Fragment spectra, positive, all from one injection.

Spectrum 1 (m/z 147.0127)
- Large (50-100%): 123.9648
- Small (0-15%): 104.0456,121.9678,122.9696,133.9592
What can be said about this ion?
Reads as inorganic or metal-containing ion. Observed at 10.4 min.

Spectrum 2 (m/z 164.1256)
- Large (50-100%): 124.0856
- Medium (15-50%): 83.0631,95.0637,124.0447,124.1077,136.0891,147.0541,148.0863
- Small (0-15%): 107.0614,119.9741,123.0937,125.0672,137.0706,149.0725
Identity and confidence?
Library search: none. Formula: undetermined. Observed at 9.8 min.

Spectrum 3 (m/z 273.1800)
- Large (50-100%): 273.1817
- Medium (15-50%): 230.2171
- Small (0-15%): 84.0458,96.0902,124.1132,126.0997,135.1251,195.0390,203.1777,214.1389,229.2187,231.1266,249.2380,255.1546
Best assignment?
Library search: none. Formula: undetermined. Small ions: 124.1132 C8H14N+. Observed at 7.0 min.

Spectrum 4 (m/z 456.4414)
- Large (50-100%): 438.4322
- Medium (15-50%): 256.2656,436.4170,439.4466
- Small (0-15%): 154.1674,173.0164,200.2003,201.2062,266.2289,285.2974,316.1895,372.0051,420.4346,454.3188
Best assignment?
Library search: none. Candidate ion formulas, none certain: C28H58NO3+ 0.93. If right, neutral C28H57NO3, [M+H]+. Assuming C28H58NO3+: fragment formulas: 438.4322 C28H56NO2+, 256.2656 C16H34NO+. Precursor loses H2O to 438.4322. Observed at 8.5 min.

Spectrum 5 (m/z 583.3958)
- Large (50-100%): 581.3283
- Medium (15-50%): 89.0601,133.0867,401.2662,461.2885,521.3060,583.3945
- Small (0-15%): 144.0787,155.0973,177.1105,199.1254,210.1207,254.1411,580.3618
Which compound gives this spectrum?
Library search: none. Formula: undetermined. Small ions: 89.0601 C4H9O2+. Possible markers: 89.0601 (polyethylene glycol unit). Observed at 6.8 min.

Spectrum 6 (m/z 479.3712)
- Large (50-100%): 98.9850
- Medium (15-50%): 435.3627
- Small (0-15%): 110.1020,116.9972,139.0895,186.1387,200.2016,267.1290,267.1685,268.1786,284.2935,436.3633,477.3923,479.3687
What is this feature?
Ion formula probably C27H52NaO5+. Observed at 9.0 min.

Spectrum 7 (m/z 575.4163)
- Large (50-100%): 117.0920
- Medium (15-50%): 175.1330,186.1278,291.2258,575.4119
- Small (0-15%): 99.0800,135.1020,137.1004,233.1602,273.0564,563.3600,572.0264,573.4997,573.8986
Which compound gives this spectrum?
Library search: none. Formula: undetermined. Small ions: 135.1020 C6H15O3+, 117.0920 C6H13O2+. Observed at 9.0 min.

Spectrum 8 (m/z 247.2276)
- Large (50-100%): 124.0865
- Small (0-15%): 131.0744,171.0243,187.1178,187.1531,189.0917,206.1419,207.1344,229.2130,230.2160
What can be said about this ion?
Ion formula probably C14H31O3+. Another ion of the same compound would help confirm this. Some main peaks are unassigned, so the spectrum may be mixed. Observed at 7.0 min.

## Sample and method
Sample origin: Homo sapiens
Instrument: maXis
Study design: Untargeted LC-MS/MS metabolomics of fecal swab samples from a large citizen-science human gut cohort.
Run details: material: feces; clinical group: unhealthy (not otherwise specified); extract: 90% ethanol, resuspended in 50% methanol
Title: AmericanGut3K dataset
Repository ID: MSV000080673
